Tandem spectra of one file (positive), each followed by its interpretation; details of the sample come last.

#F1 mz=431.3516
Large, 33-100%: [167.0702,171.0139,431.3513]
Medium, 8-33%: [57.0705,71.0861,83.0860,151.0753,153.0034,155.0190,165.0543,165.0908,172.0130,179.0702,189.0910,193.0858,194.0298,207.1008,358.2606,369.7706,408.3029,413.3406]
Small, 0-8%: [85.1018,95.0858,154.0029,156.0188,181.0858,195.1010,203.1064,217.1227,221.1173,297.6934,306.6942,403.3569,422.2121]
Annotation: Tentative composition C28H47O3+. Estimated probability 0.59. tR 16.7 min.
Peaks: m/z 57.0705 C4H9+; m/z 71.0861 C5H11+; m/z 83.0860 C6H11+; m/z 85.1018 C6H13+; m/z 95.0858 C7H11+; m/z 151.0753 C9H11O2+; m/z 165.0543 C9H9O3+; m/z 165.0908 C10H13O2+; m/z 167.0702 C9H11O3+; m/z 179.0702 C10H11O3+; m/z 181.0858 C10H13O3+; m/z 189.0910 C12H13O2+; m/z 193.0858 C11H13O3+; m/z 203.1064 C13H15O2+; m/z 217.1227 C14H17O2+; m/z 221.1173 C13H17O3+; m/z 403.3569 C27H47O2+; m/z 431.3513 C28H47O3+ precursor

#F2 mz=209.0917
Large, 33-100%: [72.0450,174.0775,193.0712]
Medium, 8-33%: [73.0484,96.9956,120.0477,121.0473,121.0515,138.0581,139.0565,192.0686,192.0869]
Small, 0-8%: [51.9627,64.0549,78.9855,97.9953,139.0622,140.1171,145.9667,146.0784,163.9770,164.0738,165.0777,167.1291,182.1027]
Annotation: Tentative composition C10H13N2O3+. The call may need more than this one scan. Much of the strong signal is not assigned to this ion. tR 16.7 min.

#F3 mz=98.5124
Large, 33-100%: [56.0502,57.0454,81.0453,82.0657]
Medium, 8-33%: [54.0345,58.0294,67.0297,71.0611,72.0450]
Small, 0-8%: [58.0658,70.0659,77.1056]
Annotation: No confident formula. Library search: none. tR 16.8 min.

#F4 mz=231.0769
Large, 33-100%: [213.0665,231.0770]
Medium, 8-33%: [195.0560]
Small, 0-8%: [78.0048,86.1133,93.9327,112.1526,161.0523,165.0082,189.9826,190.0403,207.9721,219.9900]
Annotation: Precursor loses H2O to 213.0665, 2 H2O to 195.0560. Ranked ion formulas (unconfirmed): C12H11N2O3+, score 0.56. Top candidate: [M+H]+ of C12H10N2O3. Under C12H11N2O3+: assigned ions: 213.0665 C12H9N2O2+, 195.0560 C12H7N2O+. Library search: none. tR 16.7 min.

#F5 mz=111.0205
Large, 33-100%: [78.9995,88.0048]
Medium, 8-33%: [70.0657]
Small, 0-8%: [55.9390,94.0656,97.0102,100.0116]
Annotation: No confident formula. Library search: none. tR 16.7 min.

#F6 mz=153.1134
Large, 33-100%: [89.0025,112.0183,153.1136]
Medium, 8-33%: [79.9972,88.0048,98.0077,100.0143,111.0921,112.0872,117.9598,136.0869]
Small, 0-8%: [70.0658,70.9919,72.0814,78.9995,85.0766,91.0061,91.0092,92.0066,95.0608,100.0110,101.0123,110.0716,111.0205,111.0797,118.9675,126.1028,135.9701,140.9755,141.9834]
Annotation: Tentative composition C7H13N4+. tR 16.7 min.

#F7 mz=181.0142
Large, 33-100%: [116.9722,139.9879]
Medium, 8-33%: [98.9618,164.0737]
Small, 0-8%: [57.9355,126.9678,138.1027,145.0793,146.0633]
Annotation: Likely inorganic or metal-containing ion. Estimated probability 0.80. tR 16.7 min.

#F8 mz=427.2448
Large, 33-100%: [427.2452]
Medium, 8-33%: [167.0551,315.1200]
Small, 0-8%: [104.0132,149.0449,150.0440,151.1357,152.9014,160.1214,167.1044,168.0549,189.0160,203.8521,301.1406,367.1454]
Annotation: Tentative composition C24H36NaO5+. Estimated probability 0.79. tR 16.8 min.
Peaks: m/z 149.0449 C5H9O5+; m/z 167.1044 C8H16NaO2+; m/z 189.0160 C8H6NaO4+; m/z 315.1200 C16H20NaO5+; m/z 427.2452 C24H36NaO5+ precursor

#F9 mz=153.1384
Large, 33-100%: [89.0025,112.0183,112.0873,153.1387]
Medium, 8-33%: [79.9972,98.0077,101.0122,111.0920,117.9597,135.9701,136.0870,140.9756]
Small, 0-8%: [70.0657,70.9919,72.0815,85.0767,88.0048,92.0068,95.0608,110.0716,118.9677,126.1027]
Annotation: Ion formula C9H17N2+; adduct and structure open. Another ion of the same compound would help confirm this. Much of the strong signal is not assigned to this ion. tR 16.7 min.

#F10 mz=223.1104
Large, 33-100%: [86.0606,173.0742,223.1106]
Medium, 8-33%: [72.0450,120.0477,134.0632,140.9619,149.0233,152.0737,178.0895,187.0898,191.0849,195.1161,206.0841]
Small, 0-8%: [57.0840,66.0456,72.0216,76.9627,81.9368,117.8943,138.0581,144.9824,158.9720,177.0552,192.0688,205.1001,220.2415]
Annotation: Tentative composition C8H19N2O3S+. Estimated probability 0.52. tR 16.7 min.
Peaks: m/z 72.0450 C3H6NO+; m/z 86.0606 C4H8NO+; m/z 120.0477 C4H10NOS+; m/z 134.0632 C5H12NOS+; m/z 138.0581 C4H12NO2S+; m/z 152.0737 C5H14NO2S+; m/z 173.0742 C7H13N2OS+; m/z 178.0895 C7H16NO2S+; m/z 187.0898 C8H15N2OS+; m/z 191.0849 C7H15N2O2S+; m/z 192.0688 C7H14NO3S+; m/z 195.1161 C7H19N2O2S+; m/z 223.1106 C8H19N2O3S+ precursor

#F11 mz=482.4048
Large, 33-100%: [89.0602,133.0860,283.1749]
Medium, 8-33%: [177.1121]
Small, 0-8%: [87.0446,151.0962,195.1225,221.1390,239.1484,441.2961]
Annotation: C25H56NO7+; most likely C25H52O7 as [M+NH4]+. No structure assigned. Class: Organooxygen compounds. Estimated probability 0.88. tR 16.7 min.
Peaks: m/z 195.1225 C8H19O5+; m/z 283.1749 C12H27O7+
Structure candidates for C25H52O7 [M+NH4]+, most likely first: 27% CCCCCCCCCCCCCOCCOCCOCCOCCOCCOCCO; 8% CCCCCCCCCCCC(C)OCCOCCOCCOCCOCCOCCO (in silico); 65% something else

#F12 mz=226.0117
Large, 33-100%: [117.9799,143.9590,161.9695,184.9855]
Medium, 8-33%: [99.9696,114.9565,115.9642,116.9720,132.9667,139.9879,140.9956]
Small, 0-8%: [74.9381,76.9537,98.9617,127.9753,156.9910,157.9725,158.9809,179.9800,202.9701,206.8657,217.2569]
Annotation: Likely inorganic or metal-containing ion. Estimated probability 0.80. tR 16.7 min.

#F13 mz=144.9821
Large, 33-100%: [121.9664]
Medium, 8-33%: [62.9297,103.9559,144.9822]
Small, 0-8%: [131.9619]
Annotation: Likely inorganic or metal-containing ion. Estimated probability 0.80. tR 16.7 min.

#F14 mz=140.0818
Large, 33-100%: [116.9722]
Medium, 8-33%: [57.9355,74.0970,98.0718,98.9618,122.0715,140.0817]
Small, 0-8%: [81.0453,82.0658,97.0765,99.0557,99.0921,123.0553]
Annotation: C6H10N3O+; most likely C6H9N3O as [M+H]+. No structure assigned. Much of the strong signal is not assigned to this ion. tR 16.7 min.

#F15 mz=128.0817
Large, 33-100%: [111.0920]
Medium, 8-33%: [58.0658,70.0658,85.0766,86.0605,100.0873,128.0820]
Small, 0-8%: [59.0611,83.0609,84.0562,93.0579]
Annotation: Tentative composition C5H10N3O+. tR 16.7 min.

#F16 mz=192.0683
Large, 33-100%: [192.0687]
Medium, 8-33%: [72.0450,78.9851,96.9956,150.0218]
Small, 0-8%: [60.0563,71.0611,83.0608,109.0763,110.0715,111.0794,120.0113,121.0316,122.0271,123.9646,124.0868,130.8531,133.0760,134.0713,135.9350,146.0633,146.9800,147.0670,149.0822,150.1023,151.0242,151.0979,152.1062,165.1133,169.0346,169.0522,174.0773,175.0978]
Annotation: Precursor loses C3H6 to 150.0218. Ranked ion formulas (unconfirmed): C7H14NO3S+, score 0.74. Top candidate: [M+H]+ of C7H13NO3S. Under C7H14NO3S+: assigned ions: 150.0218 C4H8NO3S+, 146.0633 C6H12NOS+, 122.0271 C3H8NO2S+, 120.0113 C3H6NO2S+, 96.9956 CH5O3S+, 78.9851 CH3O2S+, 72.0450 C3H6NO+. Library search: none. tR 16.7 min.

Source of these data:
MS platform: Q Exactive
Sample: run type: blank; method: C18 reversed phase UPLC, positive mode, Q Exactive
Title: Massive Cotton pos gutcontent faeces
